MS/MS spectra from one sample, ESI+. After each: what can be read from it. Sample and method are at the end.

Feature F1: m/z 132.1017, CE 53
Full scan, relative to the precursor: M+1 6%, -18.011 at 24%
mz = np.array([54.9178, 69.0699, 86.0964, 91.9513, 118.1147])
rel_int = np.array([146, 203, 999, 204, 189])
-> Ion C6H14NO2+, likely [M+H]+ of C6H13NO2; structure open. Likely class: Carboxylic acids and derivatives. RT 1700 s.
Fragment ions: 69.0699 C5H9+ (CH5NO2 lost); 86.0964 C5H12N+ (CH2O2 lost)
Candidates for C6H13NO2 [M+H]+, with the chance of each: Isoleucine, CCC(C)C(N)C(=O)O (0.30); Leucine, CC(C)CC(N)C(=O)O (0.13); Norleucine, CCCCC(N)C(=O)O (0.08); other (0.49)

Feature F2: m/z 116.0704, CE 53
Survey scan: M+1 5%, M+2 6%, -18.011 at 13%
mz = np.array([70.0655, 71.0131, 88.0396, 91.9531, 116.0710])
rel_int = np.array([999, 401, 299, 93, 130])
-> Tentatively Proline, O=C(O)C1CCCN1 (C5H9NO2, [M+H]+). Likely class: Carboxylic acids and derivatives. RT 1700 s.
Fragment ions: 70.0655 C4H8N+ (CH2O2 lost); 71.0131 C3H3O2+ (C2H7N lost); 88.0396 C3H6NO2+ (C2H4 lost); 116.0710 C5H10NO2+ (precursor)
Candidates for C5H9NO2 [M+H]+, with the chance of each: Proline, O=C(O)C1CCCN1 (0.59); other (0.41)

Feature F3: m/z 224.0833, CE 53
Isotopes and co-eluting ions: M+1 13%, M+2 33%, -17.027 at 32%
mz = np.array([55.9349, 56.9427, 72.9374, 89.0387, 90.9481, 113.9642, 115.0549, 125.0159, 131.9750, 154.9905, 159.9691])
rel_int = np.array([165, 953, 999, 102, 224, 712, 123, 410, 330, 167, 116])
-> Unassigned. RT 1700 s.

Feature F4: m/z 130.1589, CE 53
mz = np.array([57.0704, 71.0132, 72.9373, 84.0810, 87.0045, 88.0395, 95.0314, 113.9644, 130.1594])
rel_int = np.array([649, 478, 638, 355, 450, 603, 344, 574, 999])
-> Ion formula C8H20N+; adduct and structure open. Much of the strong signal is not assigned to this ion. The spectrum may be mixed. RT 1701 s.

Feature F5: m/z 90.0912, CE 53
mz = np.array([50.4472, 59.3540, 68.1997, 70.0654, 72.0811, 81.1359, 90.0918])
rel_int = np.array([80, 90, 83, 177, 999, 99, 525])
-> [M+H]+ of C4H11NO; a weak lead is Dimethylethanolamine, CN(C)CCO or something close to it. Likely class: Organonitrogen compounds. The spectrum may be mixed. RT 1701 s.
Fragment ions: 72.0811 C4H10N+ (H2O lost); 90.0918 C4H12NO+ (precursor)
Candidates for C4H11NO [M+H]+, with the chance of each: Dimethylethanolamine, CN(C)CCO (0.45); other (0.55)

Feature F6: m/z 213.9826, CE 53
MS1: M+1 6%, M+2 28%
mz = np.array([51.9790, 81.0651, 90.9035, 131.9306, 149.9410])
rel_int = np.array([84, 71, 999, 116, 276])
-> Likely inorganic or metal-containing ion. This scan alone may not settle the call. RT 1701 s.

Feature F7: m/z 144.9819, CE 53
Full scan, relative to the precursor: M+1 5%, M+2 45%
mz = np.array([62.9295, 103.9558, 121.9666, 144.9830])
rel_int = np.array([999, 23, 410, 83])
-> Likely inorganic or metal-containing ion. RT 1703 s.

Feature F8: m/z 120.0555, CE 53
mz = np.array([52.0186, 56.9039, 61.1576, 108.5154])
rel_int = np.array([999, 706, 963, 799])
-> Ion formula probably C6H6N3+. This scan alone may not settle the call. Much of the strong signal is not assigned to this ion. RT 1704 s.

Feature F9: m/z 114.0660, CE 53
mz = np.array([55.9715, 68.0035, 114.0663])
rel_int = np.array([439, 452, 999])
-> Ion formula C4H8N3O+; adduct and structure open. This scan alone may not settle the call. The spectrum may be mixed. RT 1704 s.

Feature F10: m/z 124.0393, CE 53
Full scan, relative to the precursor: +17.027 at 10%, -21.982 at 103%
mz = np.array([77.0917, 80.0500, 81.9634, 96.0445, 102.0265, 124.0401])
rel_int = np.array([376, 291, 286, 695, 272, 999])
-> Ion C6H6NO2+, likely [M+H]+ of C6H5NO2; structure open. RT 1704 s.
Fragment ions: 80.0500 C5H6N+ (CO2 lost); 96.0445 C5H6NO+ (CO lost); 124.0401 C6H6NO2+ (precursor)
Candidates for C6H5NO2 [M+H]+, with the chance of each: nicotinic acid, O=C(O)c1cccnc1 (0.47); Isonicotinic acid, O=C(O)c1ccncc1 (0.15); other (0.38)

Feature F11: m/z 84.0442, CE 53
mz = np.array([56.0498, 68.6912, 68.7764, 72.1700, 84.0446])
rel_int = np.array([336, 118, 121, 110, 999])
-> Ion formula C4H6NO+; adduct and structure open. This scan alone may not settle the call. The spectrum may be mixed. RT 1704 s.

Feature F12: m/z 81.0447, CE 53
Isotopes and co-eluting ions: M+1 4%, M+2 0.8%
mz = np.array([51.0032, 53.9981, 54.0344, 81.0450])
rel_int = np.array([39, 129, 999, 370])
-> Ion C4H5N2+, likely [M+H]+ of C4H4N2; structure open. RT 1707 s.
Fragment ions: 54.0344 C3H4N+ (HCN lost); 81.0450 C4H5N2+ (precursor)
Candidates for C4H4N2 [M+H]+, with the chance of each: Pyrimidine, c1cncnc1 (0.29); Pyridazine, c1ccnnc1 (0.07); Pyrazine, c1cnccn1 (0.07); other (0.57)

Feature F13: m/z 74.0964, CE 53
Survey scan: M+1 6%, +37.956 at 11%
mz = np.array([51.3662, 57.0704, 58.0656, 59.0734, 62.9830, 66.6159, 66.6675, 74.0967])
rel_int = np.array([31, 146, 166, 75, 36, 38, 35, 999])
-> Ion formula C4H12N+; adduct and structure open. Likely class: Organonitrogen compounds. RT 1707 s.
Fragment ions: 57.0704 C4H9+ (NH3 lost); 58.0656 C3H8N+ (CH4 lost); 74.0967 C4H12N+ (precursor)
Candidates, with the chance of each: Tetramethylammonium, C[N+](C)(C)C as [M]+ (0.30); N,N-Dimethylethylamine, CCN(C)C as [M+H]+ (0.09); other (0.61)

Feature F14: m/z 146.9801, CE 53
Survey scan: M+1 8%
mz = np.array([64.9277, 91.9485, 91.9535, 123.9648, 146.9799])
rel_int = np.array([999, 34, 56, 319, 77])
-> Likely inorganic or metal-containing ion. RT 1707 s.

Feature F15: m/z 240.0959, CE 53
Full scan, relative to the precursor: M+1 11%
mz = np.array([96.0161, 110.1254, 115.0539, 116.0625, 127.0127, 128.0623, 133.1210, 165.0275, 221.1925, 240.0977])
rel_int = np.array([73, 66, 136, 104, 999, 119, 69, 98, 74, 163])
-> Ion formula C13H17ClNO+; adduct and structure open. The selected precursor is its M+2 isotope peak. RT 1707 s.

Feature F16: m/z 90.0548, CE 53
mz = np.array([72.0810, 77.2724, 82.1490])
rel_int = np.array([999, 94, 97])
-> Ion formula C3H8NO2+; adduct and structure open. This scan alone may not settle the call. Much of the strong signal is not assigned to this ion. RT 1707 s.

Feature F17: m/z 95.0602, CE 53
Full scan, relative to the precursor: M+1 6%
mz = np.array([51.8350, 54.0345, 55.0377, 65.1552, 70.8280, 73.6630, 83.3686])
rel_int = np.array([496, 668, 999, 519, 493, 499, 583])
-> Ion formula C5H7N2+; adduct and structure open. Much of the strong signal is not assigned to this ion. RT 1707 s.

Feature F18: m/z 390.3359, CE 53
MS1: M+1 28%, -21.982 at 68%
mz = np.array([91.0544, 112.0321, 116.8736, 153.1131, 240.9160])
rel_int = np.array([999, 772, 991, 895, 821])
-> Ion formula C25H44NO2+; adduct and structure open. Much of the strong signal is not assigned to this ion. RT 1707 s.

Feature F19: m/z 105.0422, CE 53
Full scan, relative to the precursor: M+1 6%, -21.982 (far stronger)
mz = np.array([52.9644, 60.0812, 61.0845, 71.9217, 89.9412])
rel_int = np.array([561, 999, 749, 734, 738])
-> Ion formula probably C4H6N2Na+. Another ion of the same compound would help confirm this. Much of the strong signal is not assigned to this ion. RT 1710 s.

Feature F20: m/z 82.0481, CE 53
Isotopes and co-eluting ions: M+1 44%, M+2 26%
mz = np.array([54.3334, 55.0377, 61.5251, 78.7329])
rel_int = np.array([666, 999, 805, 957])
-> Ion formula probably C4H5N2+. The selected precursor is its M+1 isotope peak. RT 1710 s.

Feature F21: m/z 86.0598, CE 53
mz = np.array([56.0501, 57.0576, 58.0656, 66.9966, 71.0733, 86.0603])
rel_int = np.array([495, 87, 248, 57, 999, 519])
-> Ion C4H8NO+, likely [M+H]+ of C4H7NO; structure open. The spectrum may be mixed. RT 1711 s.

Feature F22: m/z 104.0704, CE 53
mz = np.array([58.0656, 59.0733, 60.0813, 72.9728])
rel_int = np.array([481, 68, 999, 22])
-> Ion C4H10NO2+, likely [M+H]+ of C4H9NO2; structure open. The spectrum may be mixed. RT 1711 s.
Fragment ions: 58.0656 C3H8N+ (CH2O2 lost); 60.0813 C3H10N+ (CO2 lost)

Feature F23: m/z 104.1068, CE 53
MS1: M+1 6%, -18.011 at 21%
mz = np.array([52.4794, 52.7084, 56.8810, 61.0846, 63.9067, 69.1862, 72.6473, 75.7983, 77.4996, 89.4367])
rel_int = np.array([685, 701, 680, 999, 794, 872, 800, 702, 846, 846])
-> Ion formula C5H14NO+; adduct and structure open. This scan alone may not settle the call. Much of the strong signal is not assigned to this ion. RT 1711 s.

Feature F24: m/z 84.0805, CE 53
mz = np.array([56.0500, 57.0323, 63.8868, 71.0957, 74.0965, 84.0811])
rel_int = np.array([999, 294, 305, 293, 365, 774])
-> Ion C5H10N+, likely [M+H]+ of C5H9N; structure open. The spectrum may be mixed. RT 1714 s.

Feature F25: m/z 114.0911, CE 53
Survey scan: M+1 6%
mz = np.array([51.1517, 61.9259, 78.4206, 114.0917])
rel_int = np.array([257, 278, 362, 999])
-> Ion formula probably C6H12NO+. This scan alone may not settle the call. RT 1714 s.

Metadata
Source: Rattus norvegicus
Instrument: Thermo Q Exactive Orbitrap
Health: chronic social isolation (depression model)
Time: 3 weeks treatment
Treatment: vehicle (saline)
Material: serum
Run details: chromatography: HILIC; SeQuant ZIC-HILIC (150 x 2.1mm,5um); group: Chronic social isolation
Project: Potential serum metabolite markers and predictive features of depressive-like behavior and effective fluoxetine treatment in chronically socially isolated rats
